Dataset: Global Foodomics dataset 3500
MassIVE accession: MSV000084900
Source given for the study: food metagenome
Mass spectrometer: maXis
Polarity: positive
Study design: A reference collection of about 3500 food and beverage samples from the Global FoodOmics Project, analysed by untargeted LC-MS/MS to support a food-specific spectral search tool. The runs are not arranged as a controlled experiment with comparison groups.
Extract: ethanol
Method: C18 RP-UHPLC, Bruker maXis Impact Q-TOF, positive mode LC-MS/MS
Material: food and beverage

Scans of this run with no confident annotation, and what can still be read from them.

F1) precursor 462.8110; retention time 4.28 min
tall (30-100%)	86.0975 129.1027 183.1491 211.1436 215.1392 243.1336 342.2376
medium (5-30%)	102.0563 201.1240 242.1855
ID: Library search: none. No formula scored well. By mass alone: 129.1027 C6H13N2O+.

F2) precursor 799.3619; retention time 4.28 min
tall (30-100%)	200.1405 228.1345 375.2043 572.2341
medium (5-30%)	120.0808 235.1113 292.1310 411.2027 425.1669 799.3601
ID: Best ion formula, uncertain: C37H51N8O12+.
Peaks: 120.0808: C8H10N+ | 200.1405: C9H18N3O2+ | 228.1345: C10H18N3O3+ | 235.1113: C15H13N3+• | 572.2341: C22H34N7O11+ | 799.3601: C37H51N8O12+ precursor

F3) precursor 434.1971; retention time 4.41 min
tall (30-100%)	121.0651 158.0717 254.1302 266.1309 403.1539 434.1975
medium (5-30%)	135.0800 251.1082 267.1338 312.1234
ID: Best ion formula, uncertain: C26H28NO5+.
Peaks: 121.0651: C8H9O+ | 135.0800: C9H11O+ | 251.1082: C17H15O2+ | 254.1302: C17H18O2+• | 266.1309: C18H18O2+• | 312.1234: C18H18NO4+ | 403.1539: C25H23O5+ loss of CH5N | 434.1975: C26H28NO5+ precursor

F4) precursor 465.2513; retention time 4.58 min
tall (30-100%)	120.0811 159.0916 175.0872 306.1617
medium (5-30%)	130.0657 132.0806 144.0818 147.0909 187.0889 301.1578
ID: [M+H]+ of C26H32N4O4; a weak lead is CCC(C)C(NC(=O)C(Cc1c[nH]c2ccccc12)NC(=O)C(N)Cc1ccccc1)C(=O)O or something close to it.
Ranked candidates for C26H32N4O4 [M+H]+: CCC(C)C(NC(=O)C(Cc1c[nH]c2ccccc12)NC(=O)C(N)Cc1ccccc1)C(=O)O (0.07) | CC(C)CC(NC(=O)C(Cc1c[nH]c2ccccc12)NC(=O)C(N)Cc1ccccc1)C(=O)O (0.04) | not listed (0.89)
Peaks: 120.0811: C8H10N+ | 130.0657: C9H8N+ | 132.0806: C9H10N+ | 144.0818: C10H10N+ | 159.0916: C10H11N2+ | 175.0872: C10H11N2O+ | 301.1578: C20H19N3+• | 306.1617: C19H20N3O+

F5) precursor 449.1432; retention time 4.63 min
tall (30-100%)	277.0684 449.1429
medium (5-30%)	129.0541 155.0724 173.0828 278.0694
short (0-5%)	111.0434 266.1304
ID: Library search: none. Candidate ion formulas, none certain: C21H20F3N4O4+ (100% of fragment height). By mass alone: 173.0828 C9H9N4+.

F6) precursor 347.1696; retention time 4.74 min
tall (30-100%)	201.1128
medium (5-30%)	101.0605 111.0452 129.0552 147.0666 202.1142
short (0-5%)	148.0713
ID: C16H27O8+; most likely C16H26O8 as [M+H]+. No structure assigned.
Ranked candidates for C16H26O8 [M+H]+: 6-[4-(5-carboxypentanoyloxy)butoxy]-6-oxohexanoic acid, O=C(O)CCCCC(=O)OCCCCOC(=O)CCCCC(=O)O (0.46) | 6-[3-(5-carboxypentanoyloxy)butoxy]-6-oxohexanoic acid, CC(CCOC(=O)CCCCC(=O)O)OC(=O)CCCCC(=O)O (0.15) | CC(COC(=O)CCCCC(=O)O)COC(=O)CCCCC(=O)O (0.05) | not listed (0.34)
Peaks: 101.0605: C5H9O2+ | 111.0452: C6H7O2+ | 129.0552: C6H9O3+ | 147.0666: C6H11O4+ | 201.1128: C10H17O4+

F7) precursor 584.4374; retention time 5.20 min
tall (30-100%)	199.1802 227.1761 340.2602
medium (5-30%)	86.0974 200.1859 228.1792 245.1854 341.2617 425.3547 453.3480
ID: [M+H]+ of C30H57N5O6; a weak lead is CC(C)CC(N)C(=O)NC(CC(C)C)C(=O)NC(CC(C)C)C(=O)NC(CC(C)C)C(=O)NC(CC(C)C)C(=O)O or something close to it.
Ranked candidates for C30H57N5O6 [M+H]+: CC(C)CC(N)C(=O)NC(CC(C)C)C(=O)NC(CC(C)C)C(=O)NC(CC(C)C)C(=O)NC(CC(C)C)C(=O)O (0.24) | not listed (0.76)
Peaks: 86.0974: C5H12N+ | 227.1761: C12H23N2O2+ | 340.2602: C18H34N3O3+ | 425.3547: C28H45N2O+

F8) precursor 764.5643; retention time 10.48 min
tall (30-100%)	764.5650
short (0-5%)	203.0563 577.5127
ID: Best ion formula, uncertain: C44H79NO7P+. This scan alone may not settle the call.
